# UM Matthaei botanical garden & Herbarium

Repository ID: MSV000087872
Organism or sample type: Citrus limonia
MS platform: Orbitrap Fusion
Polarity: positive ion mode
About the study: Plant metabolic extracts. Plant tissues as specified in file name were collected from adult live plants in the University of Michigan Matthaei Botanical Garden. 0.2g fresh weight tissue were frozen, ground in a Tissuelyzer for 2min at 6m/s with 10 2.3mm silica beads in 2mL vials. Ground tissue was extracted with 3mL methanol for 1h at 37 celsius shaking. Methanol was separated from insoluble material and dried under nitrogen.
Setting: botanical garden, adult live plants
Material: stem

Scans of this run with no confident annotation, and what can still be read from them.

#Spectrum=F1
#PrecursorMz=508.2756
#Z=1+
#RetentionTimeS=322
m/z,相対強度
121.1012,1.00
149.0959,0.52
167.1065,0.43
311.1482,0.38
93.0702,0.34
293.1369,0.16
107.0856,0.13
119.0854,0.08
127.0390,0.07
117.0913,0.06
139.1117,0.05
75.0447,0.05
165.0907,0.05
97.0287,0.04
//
Small ions: 149.0959 C10H13O+, 139.1117 C9H15O+, 127.0390 C6H7O3+, 121.1012 C9H13+, 119.0854 C9H11+, 117.0913 C6H13O2+, 107.0856 C8H11+, 93.0702 C7H9+, 75.0447 C3H7O2+.

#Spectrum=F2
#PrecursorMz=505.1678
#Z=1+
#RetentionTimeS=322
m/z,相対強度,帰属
505.1667,1.00,C23H30NaO11+ precursor
469.1459,0.52,
487.1566,0.25,C23H28NaO10+
351.1398,0.05,
333.1285,0.02,
165.0909,0.01,
443.1672,0.01,
159.0055,0.01,
//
Ion formula probably C23H30NaO11+. Estimated probability 0.65.

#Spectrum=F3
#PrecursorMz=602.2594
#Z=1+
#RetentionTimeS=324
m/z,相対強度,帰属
177.0544,1.00,C10H9O3+
292.1175,0.14,C15H18NO5+
121.1012,0.13,C9H13+
149.0958,0.11,C10H13O+
93.0703,0.05,C7H9+
145.0282,0.02,
293.1374,0.02,
107.0856,0.02,
//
Ion formula probably C31H40NO11+. Estimated probability 0.78.

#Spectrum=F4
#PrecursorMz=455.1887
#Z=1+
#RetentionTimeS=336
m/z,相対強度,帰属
455.1891,1.00,C20H32NaO10+ precursor
411.1980,0.46,C19H32NaO8+
369.1887,0.08,C17H30NaO7+
147.0440,0.05,C9H7O2+
218.1177,0.04,
219.1210,0.03,
135.1171,0.03,C10H15+
123.0443,0.03,C7H7O2+
109.0647,0.03,C7H9O+
141.0547,0.02,C7H9O3+
107.0856,0.02,C8H11+
207.1358,0.02,C11H20NaO2+
159.0646,0.02,C7H11O4+
121.1013,0.02,C9H13+
//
Likely formula C20H32O10 ([M+Na]+, ion C20H32NaO10+). This scan alone may not settle the call. Estimated probability 0.89.

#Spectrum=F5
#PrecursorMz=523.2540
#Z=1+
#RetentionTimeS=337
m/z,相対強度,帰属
275.2001,1.00,C18H27O2+
137.0958,0.25,C9H13O+
257.1896,0.22,C18H25O+
85.0652,0.20,C5H9O+
201.1270,0.20,C14H17O+
163.1118,0.17,C11H15O+
119.0856,0.16,C9H11+
127.0390,0.16,C6H7O3+
85.0288,0.16,C4H5O2+
121.1015,0.16,C9H13+
479.2228,0.16,
219.1377,0.15,C14H19O2+
215.1438,0.15,C15H19O+
149.0961,0.15,C10H13O+
//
Ion formula probably C27H39O10+. Another ion of the same compound would help confirm this. Estimated probability 0.83.

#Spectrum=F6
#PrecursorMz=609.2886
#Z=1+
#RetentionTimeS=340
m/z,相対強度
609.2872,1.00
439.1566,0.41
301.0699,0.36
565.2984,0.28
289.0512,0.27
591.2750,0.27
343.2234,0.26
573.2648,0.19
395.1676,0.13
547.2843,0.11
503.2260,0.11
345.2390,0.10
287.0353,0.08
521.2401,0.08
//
Likely formula C29H46O12 ([M+Na]+, ion C29H46NaO12+).

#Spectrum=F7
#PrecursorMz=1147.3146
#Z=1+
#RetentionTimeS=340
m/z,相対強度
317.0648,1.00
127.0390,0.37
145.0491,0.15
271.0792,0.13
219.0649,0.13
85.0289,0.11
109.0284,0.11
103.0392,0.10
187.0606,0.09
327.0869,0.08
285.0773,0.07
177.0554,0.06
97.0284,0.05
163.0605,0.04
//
Small ions: 127.0390 C6H7O3+, 109.0284 C6H5O2+, 103.0392 C4H7O3+, 85.0289 C4H5O2+.

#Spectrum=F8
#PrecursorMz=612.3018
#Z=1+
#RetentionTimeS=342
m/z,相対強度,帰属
121.1012,1.00,C9H13+
167.1063,0.45,C10H15O2+
149.0958,0.37,C10H13O+
93.0701,0.31,C7H9+
311.1483,0.26,C16H23O6+
243.1009,0.25,C15H15O3+
249.1116,0.25,C14H17O4+
291.1217,0.19,
351.1953,0.17,
107.0858,0.14,C8H11+
273.1118,0.13,C16H17O4+
357.1323,0.11,
293.1371,0.10,
261.1109,0.08,
//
Ion formula probably C30H46NO12+. This scan alone may not settle the call. Estimated probability 0.75.

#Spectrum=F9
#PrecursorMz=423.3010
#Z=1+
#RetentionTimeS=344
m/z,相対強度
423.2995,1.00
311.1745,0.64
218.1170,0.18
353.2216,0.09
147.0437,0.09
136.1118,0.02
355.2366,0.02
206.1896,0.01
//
Ion formula probably C27H39N2O2+.

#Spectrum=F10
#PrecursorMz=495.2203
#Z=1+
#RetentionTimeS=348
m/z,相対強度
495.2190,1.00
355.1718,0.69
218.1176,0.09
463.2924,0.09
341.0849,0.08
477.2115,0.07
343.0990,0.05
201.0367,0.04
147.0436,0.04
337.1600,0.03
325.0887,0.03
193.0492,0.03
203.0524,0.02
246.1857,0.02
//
Likely formula C23H36O10 ([M+Na]+, ion C23H36NaO10+).

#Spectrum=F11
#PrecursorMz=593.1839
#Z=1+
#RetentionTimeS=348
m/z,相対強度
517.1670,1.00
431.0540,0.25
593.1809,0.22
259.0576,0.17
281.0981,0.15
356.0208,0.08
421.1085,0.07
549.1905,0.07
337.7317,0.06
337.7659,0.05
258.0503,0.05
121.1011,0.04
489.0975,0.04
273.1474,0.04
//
Ion formula probably C28H33O14+. This scan alone may not settle the call.

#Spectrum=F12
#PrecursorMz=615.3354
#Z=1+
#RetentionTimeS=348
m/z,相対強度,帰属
615.3338,1.00,C29H52NaO12+ precursor
289.0522,0.37,
571.3450,0.30,C28H52NaO10+
597.3267,0.17,C29H50NaO11+
349.2713,0.16,C20H38NaO3+
367.2821,0.16,C20H40NaO4+
245.0620,0.07,
529.3298,0.06,
307.6784,0.03,
146.8845,0.03,
529.6556,0.03,
147.0435,0.03,C9H7O2+
81.9961,0.03,
160.0954,0.02,
//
Likely formula C29H52O12 ([M+Na]+, ion C29H52NaO12+). Estimated probability 0.91.

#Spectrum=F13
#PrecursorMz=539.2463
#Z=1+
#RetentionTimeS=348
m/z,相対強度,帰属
453.2086,1.00,C21H34NaO9+
539.2446,0.54,C25H40NaO11+ precursor
435.1967,0.18,
521.2368,0.13,C25H38NaO10+
147.0438,0.04,C9H7O2+
393.1868,0.04,
495.2542,0.03,
503.2230,0.03,
81.0702,0.03,
141.0546,0.03,
417.1870,0.03,
477.2453,0.03,
149.1319,0.02,
//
Likely formula C25H40O11 ([M+Na]+, ion C25H40NaO11+). This scan alone may not settle the call. Estimated probability 0.85.

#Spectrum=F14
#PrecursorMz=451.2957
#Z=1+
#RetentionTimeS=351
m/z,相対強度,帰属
451.2946,1.00,C28H39N2O3+ precursor
248.1276,0.53,C14H18NO3+
177.0543,0.31,C10H9O3+
204.1743,0.16,C14H22N+
145.0281,0.01,
147.0436,0.01,
//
Ion formula probably C28H39N2O3+. Estimated probability 0.65.

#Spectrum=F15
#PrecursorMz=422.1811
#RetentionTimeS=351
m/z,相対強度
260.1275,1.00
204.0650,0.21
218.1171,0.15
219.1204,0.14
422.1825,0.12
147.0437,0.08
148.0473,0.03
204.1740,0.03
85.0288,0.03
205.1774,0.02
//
Formula candidates: C22H32NO3S2+ (score 0.13, explains 83%).

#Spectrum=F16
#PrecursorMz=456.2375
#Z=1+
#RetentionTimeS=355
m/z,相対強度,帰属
70.0657,1.00,C4H8N+
456.2363,0.99,C26H34NO6+ precursor
191.1065,0.45,C12H15O2+
116.0706,0.22,C5H10NO2+
337.7112,0.09,
233.7924,0.08,
289.2390,0.07,
303.2487,0.07,
174.9777,0.07,
103.9733,0.07,
141.0547,0.06,C7H9O3+
135.1180,0.06,C10H15+
59.9445,0.06,
74.0348,0.05,
//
Likely formula C26H33NO6 ([M+H]+, ion C26H34NO6+). Estimated probability 0.83.
Structure candidates for C26H33NO6 [M+H]+, most likely first: CC(C)(c1ccc(OCC(O)COC(=O)C2CCCN2)cc1)c1ccc(OCC2CO2)cc1 (in silico) (11%); not listed (89%)

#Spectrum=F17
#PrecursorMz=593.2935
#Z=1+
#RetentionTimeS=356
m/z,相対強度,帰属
289.0524,1.00,C9H14NaO9+
593.2932,0.43,C29H46NaO11+ precursor
575.2829,0.23,C29H44NaO10+
517.1689,0.16,
337.7352,0.13,
337.6993,0.10,
505.2428,0.08,
287.0381,0.08,C9H12NaO9+
327.2292,0.07,C20H32NaO2+
337.7705,0.06,
401.8517,0.05,
362.4203,0.05,
245.0626,0.05,C8H14NaO7+
340.7835,0.05,
//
Likely formula C29H46O11 ([M+Na]+, ion C29H46NaO11+). Class: Prenol lipids. This scan alone may not settle the call. Estimated probability 0.86.
Structure candidates for C29H46O11 [M+Na]+, most likely first: C=C1C(OC2OC(COC(=O)CC(=O)O)C(O)C(O)C2O)CC2C(C)(C)C(O)CCC2(C)C1CCC(C)=CCO (39%); not listed (61%)

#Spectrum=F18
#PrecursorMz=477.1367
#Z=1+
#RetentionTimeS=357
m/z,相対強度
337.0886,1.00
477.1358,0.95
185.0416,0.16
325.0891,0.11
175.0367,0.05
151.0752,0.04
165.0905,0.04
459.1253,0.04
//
Likely formula C21H26O11 ([M+Na]+, ion C21H26NaO11+).

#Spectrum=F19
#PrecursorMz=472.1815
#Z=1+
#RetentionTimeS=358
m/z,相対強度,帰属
159.0648,1.00,C7H11O4+
141.0543,0.65,C7H9O3+
97.0288,0.20,C5H5O2+
127.0387,0.17,C6H7O3+
123.0439,0.14,C7H7O2+
109.0285,0.12,C6H5O2+
145.0493,0.07,C6H9O4+
99.0079,0.05,C4H3O3+
267.0855,0.05,
285.0963,0.05,C13H17O7+
95.0493,0.04,C6H7O+
69.0341,0.04,
343.8495,0.04,
85.0291,0.03,
//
Ion formula probably C21H30NO11+. Estimated probability 0.79.

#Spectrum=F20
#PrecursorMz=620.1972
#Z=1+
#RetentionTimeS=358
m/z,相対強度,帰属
354.1328,1.00,C20H20NO5+
372.1431,0.26,C17H24O9+•
274.0706,0.18,C14H12NO5+
602.1871,0.16,C29H32NO13+
286.0712,0.09,C15H12NO5+
300.0861,0.07,C16H14NO5+
339.1101,0.05,
337.7350,0.03,
298.0754,0.03,
337.7697,0.02,
//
Ion formula probably C29H34NO14+. Estimated probability 0.66.

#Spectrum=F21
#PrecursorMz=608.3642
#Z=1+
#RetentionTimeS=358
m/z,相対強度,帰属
289.2519,1.00,C20H33O+
288.0868,0.45,C15H14NO5+
271.2415,0.36,C20H31+
123.1169,0.36,C9H15+
307.2620,0.35,
109.1014,0.30,C8H13+
81.0703,0.29,C6H9+
95.0858,0.27,C7H11+
135.1167,0.27,C10H15+
107.0856,0.21,C8H11+
121.1013,0.20,C9H13+
105.0183,0.18,C3H5O4+
159.1166,0.15,C12H15+
133.1011,0.15,C10H13+
//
Ion formula probably C29H54NO12+. Another ion of the same compound would help confirm this. Estimated probability 0.73.

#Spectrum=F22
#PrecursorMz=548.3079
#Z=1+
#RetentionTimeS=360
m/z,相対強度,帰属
120.0807,1.00,C8H10N+
262.1183,0.36,C13H16N3O3+
246.1435,0.15,
330.1815,0.13,C18H24N3O3+
229.1186,0.12,C10H17N2O4+
128.1071,0.11,C7H14NO+
156.1019,0.10,C8H14NO2+
263.1017,0.09,
393.2142,0.08,C19H29N4O5+
212.0912,0.07,C10H14NO4+
337.7777,0.07,
337.7439,0.07,
217.0969,0.07,C12H13N2O2+
418.1947,0.07,
//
Ion formula probably C27H42N5O7+. Estimated probability 0.85.

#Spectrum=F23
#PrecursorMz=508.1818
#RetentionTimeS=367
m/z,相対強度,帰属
260.1276,1.00,C15H18NO3+
508.1801,0.20,C24H30NO11+ precursor
204.0651,0.19,C11H10NO3+
422.1799,0.04,
464.1897,0.03,
//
Ion formula probably C24H30NO11+. This scan alone may not settle the call. Estimated probability 0.72.

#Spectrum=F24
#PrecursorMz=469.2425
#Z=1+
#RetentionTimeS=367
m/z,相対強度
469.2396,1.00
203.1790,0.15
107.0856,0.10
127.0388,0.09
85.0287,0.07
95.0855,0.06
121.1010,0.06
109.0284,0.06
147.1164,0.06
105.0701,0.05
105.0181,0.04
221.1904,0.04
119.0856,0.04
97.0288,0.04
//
Small ions: 127.0388 C6H7O3+, 121.1010 C9H13+, 119.0856 C9H11+, 109.0284 C6H5O2+, 107.0856 C8H11+, 105.0701 C8H9+, 105.0181 C3H5O4+, 97.0288 C5H5O2+, 95.0855 C7H11+, 85.0287 C4H5O2+.

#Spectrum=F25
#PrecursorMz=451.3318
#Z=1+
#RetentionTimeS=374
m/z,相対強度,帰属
451.3313,1.00,C29H43N2O2+ precursor
339.2063,0.60,C21H27N2O2+
218.1169,0.12,C13H16NO2+
147.0439,0.11,C9H7O2+
381.2546,0.10,C24H33N2O2+
219.1210,0.08,
203.1785,0.07,
416.4068,0.06,
286.0468,0.06,
414.7239,0.05,
80.0360,0.05,
126.0365,0.04,
//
Ion formula probably C29H43N2O2+. Estimated probability 0.72.

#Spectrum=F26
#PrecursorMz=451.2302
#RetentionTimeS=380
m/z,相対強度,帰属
451.2291,1.00,C22H36NaO8+ precursor
297.0944,0.15,C12H18NaO7+
147.0440,0.05,C9H7O2+
299.1095,0.03,C12H20NaO7+
148.0472,0.03,
337.7775,0.03,
337.7426,0.02,
302.1490,0.01,
218.1180,0.01,
149.0496,0.01,
96.1208,0.01,
290.0978,0.01,
125.1438,0.01,
99.8716,0.01,
//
Ion formula probably C22H36NaO8+. Estimated probability 0.70.

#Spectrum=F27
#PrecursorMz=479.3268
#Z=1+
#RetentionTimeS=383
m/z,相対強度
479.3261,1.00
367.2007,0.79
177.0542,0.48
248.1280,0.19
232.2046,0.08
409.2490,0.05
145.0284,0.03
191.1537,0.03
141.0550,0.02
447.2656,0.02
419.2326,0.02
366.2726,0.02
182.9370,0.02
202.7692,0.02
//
Formula candidates: C30H43N2O3+ (score 0.73, explains 65%). If right, neutral C30H42N2O3, [M+H]+. If C30H43N2O3+: main product ions: 409.2490 C25H33N2O3+, 367.2007 C22H27N2O3+, 248.1280 C14H18NO3+, 177.0542 C10H9O3+, 145.0284 C9H5O2+.

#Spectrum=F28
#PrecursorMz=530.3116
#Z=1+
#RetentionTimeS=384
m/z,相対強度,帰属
530.3111,1.00,C30H44NO7+ precursor
70.0656,0.81,C4H8N+
116.0707,0.25,C5H10NO2+
265.1792,0.20,C16H25O3+
135.0801,0.07,C9H11O+
443.4635,0.06,
82.9438,0.06,
80.9104,0.05,
//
Likely formula C30H43NO7 ([M+H]+, ion C30H44NO7+). Class: Benzene and substituted derivatives. Estimated probability 0.82.

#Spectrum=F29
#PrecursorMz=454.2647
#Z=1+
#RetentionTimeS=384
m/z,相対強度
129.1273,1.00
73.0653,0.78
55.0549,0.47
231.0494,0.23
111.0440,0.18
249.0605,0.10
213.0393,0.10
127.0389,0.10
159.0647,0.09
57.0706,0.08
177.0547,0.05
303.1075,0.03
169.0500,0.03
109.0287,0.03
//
Small ions: 129.1273 C8H17O+, 127.0389 C6H7O3+, 111.0440 C6H7O2+, 73.0653 C4H9O+.
